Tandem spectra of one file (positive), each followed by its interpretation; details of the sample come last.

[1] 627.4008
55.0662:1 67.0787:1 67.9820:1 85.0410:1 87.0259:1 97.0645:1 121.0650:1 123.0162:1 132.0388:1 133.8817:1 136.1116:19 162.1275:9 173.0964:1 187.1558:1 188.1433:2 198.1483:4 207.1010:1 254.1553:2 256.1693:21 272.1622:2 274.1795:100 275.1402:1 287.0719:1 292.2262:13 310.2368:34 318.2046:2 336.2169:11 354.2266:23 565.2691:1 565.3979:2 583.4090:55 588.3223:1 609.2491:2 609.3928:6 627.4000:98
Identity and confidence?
Likely formula C36H54N2O7 ([M+H]+, ion C36H55N2O7+). Retention 6.7 min.
Assigned peaks: 136.1116 C9H14N+; 162.1275 C11H16N+; 198.1483 C11H20NO2+; 256.1693 C17H22NO+; 274.1795 C17H24NO2+; 292.2262 C18H30NO2+; 310.2368 C18H32NO3+; 354.2266 C19H32NO5+; 583.4090 C35H55N2O5+; 627.4000 C36H55N2O7+ (precursor)

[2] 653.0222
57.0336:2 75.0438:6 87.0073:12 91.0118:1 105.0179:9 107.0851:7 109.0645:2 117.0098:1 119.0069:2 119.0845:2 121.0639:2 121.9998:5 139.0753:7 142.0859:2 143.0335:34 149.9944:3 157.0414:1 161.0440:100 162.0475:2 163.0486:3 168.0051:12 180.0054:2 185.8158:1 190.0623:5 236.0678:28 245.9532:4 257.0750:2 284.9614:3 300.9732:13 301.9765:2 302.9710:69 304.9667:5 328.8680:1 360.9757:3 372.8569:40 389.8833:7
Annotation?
Low-mass fragments fit 161.0440 C6H9O5+, 143.0335 C6H7O4+, 139.0753 C8H11O2+, 107.0851 C8H11+, 105.0179 C3H5O4+, 87.0073 C3H3O3+, 75.0438 C3H7O2+. Retention 7.1 min.

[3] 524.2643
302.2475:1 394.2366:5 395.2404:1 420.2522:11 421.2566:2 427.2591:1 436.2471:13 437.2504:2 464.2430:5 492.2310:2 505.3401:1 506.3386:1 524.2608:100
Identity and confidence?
Ion formula probably C30H38NO7+. Retention 6.8 min.
Assigned peaks: 394.2366 C25H32NO3+; 420.2522 C27H34NO3+; 436.2471 C27H34NO4+; 524.2608 C30H38NO7+ (precursor)

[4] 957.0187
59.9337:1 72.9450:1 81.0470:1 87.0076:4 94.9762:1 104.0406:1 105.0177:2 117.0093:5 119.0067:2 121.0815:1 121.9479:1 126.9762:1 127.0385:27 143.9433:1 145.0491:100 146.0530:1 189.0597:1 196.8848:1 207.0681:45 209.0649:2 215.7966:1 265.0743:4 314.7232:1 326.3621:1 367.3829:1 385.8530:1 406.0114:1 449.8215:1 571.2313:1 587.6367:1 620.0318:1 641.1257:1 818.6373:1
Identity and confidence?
Low-mass fragments fit 145.0491 C6H9O4+, 127.0385 C6H7O3+. Retention 6.8 min.

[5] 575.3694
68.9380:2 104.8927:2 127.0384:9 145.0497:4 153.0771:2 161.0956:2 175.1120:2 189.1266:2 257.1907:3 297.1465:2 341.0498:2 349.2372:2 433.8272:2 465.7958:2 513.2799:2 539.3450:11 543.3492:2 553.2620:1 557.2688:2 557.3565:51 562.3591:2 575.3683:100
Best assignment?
Likely formula C32H50N2O7 ([M+H]+, ion C32H51N2O7+). A better scan would help confirm this. Retention 7.0 min.
Assigned peaks: 127.0384 C6H7O3+; 145.0497 C6H9O4+; 161.0956 C11H13O+; 539.3450 C32H47N2O5+; 557.3565 C32H49N2O6+; 575.3683 C32H51N2O7+ (precursor)

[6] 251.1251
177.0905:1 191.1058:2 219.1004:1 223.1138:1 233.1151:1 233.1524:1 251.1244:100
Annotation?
Likely formula C12H20O4 ([M+Na]+, ion C12H20NaO4+). Retention 6.9 min.

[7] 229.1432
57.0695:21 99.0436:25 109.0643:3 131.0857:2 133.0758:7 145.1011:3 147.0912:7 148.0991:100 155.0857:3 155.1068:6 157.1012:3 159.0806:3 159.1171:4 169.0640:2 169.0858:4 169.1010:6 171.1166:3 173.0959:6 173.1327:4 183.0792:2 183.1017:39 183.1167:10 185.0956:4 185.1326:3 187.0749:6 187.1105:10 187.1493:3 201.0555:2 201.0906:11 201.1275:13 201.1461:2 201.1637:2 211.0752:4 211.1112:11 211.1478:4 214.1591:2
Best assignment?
Likely formula C12H20O4 ([M+H]+, ion C12H21O4+). Retention 6.9 min.

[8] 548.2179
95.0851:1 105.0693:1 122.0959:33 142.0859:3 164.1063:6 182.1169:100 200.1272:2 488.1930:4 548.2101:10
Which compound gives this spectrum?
Candidate ion formulas, none certain: C20H38NO16+, score 0.62; C33H30N3O5+, score 0.18; C24H40NO9P2+, score 0.14. Assuming C20H38NO16+: fragment formulas: 182.1169 C10H16NO2+, 164.1063 C10H14NO+. Retention 6.7 min.

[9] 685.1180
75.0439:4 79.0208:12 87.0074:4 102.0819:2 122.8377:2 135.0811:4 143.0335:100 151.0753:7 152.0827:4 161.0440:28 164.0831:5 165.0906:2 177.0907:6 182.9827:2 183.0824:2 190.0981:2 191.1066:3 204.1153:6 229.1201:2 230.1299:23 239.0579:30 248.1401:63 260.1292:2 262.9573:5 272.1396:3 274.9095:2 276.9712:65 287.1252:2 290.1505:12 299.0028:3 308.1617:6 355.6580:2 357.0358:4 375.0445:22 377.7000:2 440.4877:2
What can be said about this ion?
Low-mass fragments fit 161.0440 C6H9O5+, 143.0335 C6H7O4+. Retention 7.1 min.

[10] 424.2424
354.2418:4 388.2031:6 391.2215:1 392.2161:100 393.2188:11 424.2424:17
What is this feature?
Candidate ion formulas, none certain: C23H39NO2PS+, score 0.12. Retention 6.9 min.

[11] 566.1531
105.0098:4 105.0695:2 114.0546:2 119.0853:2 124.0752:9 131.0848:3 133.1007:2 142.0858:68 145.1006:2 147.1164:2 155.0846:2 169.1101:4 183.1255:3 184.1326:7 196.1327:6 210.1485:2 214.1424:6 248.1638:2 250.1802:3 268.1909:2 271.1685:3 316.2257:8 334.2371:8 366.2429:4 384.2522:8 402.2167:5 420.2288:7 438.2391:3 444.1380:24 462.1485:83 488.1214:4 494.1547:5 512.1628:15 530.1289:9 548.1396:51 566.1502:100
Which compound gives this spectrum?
Losses from the precursor: H2O to 548.1396, 2 H2O to 530.1289. Low-mass fragments fit 142.0858 C7H12NO2+, 124.0752 C7H10NO+. Retention 6.7 min.

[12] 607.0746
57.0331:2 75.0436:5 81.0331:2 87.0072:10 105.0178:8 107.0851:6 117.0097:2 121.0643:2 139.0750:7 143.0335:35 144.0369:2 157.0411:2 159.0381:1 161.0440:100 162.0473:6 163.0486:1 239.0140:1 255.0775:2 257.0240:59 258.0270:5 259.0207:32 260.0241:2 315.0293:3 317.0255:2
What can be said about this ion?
Low-mass fragments fit 161.0440 C6H9O5+, 143.0335 C6H7O4+, 139.0750 C8H11O2+, 107.0851 C8H11+, 105.0178 C3H5O4+, 87.0072 C3H3O3+, 75.0436 C3H7O2+. Retention 7.0 min.

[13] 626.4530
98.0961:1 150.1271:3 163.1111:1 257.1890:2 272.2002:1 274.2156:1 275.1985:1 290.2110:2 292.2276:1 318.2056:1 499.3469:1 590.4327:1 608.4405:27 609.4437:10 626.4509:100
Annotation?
Ion formula probably C37H60N3O5+. Retention 7.2 min.
Assigned peaks: 150.1271 C10H16N+; 257.1890 C18H25O+; 272.2002 C18H26NO+; 274.2156 C18H28NO+; 290.2110 C18H28NO2+; 318.2056 C19H28NO3+; 608.4405 C37H58N3O4+; 626.4509 C37H60N3O5+ (precursor)

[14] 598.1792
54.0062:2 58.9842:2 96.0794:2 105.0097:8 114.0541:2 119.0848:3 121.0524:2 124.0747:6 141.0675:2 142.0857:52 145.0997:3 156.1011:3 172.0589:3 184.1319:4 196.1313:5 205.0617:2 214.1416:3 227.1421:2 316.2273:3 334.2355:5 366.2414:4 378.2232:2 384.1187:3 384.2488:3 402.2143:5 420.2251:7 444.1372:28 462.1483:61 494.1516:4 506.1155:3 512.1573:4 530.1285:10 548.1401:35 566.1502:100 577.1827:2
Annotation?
Losses from the precursor: CH4O to 566.1502. Low-mass fragments fit 142.0857 C7H12NO2+. Retention 6.7 min.

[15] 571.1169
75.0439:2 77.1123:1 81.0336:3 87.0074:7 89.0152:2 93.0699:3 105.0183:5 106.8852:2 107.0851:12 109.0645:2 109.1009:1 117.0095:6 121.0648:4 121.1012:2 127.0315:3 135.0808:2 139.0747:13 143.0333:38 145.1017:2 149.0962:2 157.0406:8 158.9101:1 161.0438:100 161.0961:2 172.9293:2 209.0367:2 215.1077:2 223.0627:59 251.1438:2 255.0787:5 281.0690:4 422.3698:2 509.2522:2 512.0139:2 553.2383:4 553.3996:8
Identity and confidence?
Low-mass fragments fit 161.0438 C6H9O5+, 143.0333 C6H7O4+, 107.0851 C8H11+, 105.0183 C3H5O4+, 87.0074 C3H3O3+. Retention 6.7 min.

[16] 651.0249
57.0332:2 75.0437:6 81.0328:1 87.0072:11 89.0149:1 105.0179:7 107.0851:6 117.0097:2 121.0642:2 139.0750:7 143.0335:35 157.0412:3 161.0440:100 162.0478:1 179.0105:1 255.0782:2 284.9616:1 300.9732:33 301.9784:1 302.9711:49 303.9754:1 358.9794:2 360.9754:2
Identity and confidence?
Low-mass fragments fit 161.0440 C6H9O5+, 143.0335 C6H7O4+, 139.0750 C8H11O2+, 107.0851 C8H11+, 105.0179 C3H5O4+, 87.0072 C3H3O3+, 75.0437 C3H7O2+. Retention 7.0 min.

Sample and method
Source given for the study: environmental samples
Mass spectrometer: LTQ Orbitrap Elite
Setting: surf zone
Material: seawater or river water
Latitude and longitude as deposited: 32.87 N, 117.26 W
Method: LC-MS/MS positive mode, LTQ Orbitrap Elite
Extract: PPL solid-phase extraction
Study: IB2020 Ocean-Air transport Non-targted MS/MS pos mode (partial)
